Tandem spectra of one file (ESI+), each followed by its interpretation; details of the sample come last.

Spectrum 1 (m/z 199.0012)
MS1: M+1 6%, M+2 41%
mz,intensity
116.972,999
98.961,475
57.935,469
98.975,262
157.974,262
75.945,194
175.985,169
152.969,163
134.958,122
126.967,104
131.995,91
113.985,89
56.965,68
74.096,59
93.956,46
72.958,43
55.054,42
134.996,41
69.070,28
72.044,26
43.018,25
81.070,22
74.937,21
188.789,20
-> Reads as inorganic or metal-containing ion. (p = 0.80). tR 15.4 min. Energy setting: 35.

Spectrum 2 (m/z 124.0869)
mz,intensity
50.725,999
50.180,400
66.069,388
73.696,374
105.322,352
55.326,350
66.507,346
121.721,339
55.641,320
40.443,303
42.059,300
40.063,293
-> Best ion formula, uncertain: C6H10N3+. Much of the strong signal is not assigned to this ion. tR 15.9 min. Energy setting: 35.

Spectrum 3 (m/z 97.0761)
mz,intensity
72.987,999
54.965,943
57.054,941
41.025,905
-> Likely formula C5H8N2 ([M+H]+, ion C5H9N2+). Much of the strong signal is not assigned to this ion. tR 15.9 min. Energy setting: 35.

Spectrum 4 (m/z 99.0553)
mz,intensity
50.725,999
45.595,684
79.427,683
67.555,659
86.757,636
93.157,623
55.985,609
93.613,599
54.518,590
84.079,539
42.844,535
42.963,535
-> Best ion formula, uncertain: C4H7N2O+. Much of the strong signal is not assigned to this ion. tR 15.9 min. Energy setting: 35.

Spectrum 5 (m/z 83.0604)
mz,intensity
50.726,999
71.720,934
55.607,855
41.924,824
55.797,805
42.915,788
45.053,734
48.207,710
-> Likely formula C4H6N2 ([M+H]+, ion C4H7N2+). Much of the strong signal is not assigned to this ion. tR 15.9 min. Energy setting: 35.

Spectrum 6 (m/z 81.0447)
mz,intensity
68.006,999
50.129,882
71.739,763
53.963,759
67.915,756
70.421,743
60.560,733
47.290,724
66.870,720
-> Best ion formula, uncertain: C4H5N2+. Much of the strong signal is not assigned to this ion. tR 15.9 min. Energy setting: 35.

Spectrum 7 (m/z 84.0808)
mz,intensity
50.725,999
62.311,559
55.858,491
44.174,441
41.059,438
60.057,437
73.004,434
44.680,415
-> Ion formula C5H10N+; adduct and structure open. Much of the strong signal is not assigned to this ion. tR 17.9 min. Energy setting: 35.

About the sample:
Sample origin: Homo sapiens
Instrument: Thermo Orbitrap Fusion Lumos Tribrid
Health: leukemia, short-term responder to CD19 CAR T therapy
Material: CAR-T cells
Method: HILIC positive mode
Treatment: rapamycin (mTOR inhibitor)
Study: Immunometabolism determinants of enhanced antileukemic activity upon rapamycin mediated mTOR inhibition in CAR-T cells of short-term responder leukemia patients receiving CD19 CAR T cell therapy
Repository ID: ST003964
